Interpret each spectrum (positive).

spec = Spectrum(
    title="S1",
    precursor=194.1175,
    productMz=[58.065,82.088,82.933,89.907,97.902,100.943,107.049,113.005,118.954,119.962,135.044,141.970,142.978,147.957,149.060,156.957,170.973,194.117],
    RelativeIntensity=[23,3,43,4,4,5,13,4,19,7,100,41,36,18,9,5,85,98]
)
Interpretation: Ion formula C11H16NO2+; adduct and structure open. This scan alone may not settle the call. Some main peaks are unassigned, so the spectrum may be mixed. Observed at 2.6 min.

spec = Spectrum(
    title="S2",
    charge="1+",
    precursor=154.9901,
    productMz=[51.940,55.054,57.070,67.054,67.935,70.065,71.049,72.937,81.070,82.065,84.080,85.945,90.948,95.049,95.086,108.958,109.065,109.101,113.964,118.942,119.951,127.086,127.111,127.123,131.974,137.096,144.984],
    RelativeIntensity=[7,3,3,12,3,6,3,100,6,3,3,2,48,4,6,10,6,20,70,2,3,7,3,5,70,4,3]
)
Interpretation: Reads as inorganic or metal-containing ion. (p = 0.80). Observed at 2.6 min.

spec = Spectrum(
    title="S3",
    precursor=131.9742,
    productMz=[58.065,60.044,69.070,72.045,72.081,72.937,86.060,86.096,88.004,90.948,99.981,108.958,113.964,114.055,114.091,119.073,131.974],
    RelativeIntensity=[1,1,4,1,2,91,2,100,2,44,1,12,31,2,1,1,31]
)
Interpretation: Probably not a sample metabolite as such: iron adduct ion, FeC2H6NO2+. (p = 0.97). Observed at 2.6 min.

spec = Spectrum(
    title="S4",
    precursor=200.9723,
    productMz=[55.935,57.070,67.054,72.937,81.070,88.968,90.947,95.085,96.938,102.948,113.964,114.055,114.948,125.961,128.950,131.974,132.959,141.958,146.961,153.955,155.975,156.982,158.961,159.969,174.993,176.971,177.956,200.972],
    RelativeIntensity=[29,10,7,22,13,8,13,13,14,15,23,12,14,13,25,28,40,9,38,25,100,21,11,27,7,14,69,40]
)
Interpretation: Reads as inorganic or metal-containing ion. (p = 0.80). Observed at 2.6 min.

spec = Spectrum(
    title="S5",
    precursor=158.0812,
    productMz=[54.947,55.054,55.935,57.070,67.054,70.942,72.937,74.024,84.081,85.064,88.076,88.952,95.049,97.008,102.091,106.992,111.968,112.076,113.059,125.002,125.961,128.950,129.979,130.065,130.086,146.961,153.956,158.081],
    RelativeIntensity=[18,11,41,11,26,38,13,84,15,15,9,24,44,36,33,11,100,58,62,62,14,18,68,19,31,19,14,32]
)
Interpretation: Ion formula C7H12NO3+; adduct and structure open. This scan alone may not settle the call. Observed at 2.6 min.

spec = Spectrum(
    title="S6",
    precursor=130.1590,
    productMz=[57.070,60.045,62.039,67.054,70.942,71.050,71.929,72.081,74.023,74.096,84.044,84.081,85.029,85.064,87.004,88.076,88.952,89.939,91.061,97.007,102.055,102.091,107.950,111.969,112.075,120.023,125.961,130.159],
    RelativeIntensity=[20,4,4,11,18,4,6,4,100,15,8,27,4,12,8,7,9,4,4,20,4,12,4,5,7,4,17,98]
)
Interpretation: Ion formula C8H20N+; adduct and structure open. Some main peaks are unassigned, so the spectrum may be mixed. Observed at 2.6 min.

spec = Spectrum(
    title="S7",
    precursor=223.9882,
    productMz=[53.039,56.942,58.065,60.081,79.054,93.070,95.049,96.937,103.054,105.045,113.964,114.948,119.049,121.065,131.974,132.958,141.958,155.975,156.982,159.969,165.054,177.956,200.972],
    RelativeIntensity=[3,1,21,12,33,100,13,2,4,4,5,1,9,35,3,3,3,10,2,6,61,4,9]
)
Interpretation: No annotation. Observed at 2.6 min.

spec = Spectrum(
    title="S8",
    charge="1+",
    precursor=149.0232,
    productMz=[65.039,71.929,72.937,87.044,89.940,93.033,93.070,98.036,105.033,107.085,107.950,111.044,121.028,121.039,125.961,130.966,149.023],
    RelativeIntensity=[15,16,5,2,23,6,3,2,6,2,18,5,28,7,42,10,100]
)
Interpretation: Reads as inorganic or metal-containing ion. (p = 0.80). Observed at 2.6 min.

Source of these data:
Mass spectrometer: Q Exactive
Sample metadata: run type: blank
Title: BAAT knockout mouse metabolome
MassIVE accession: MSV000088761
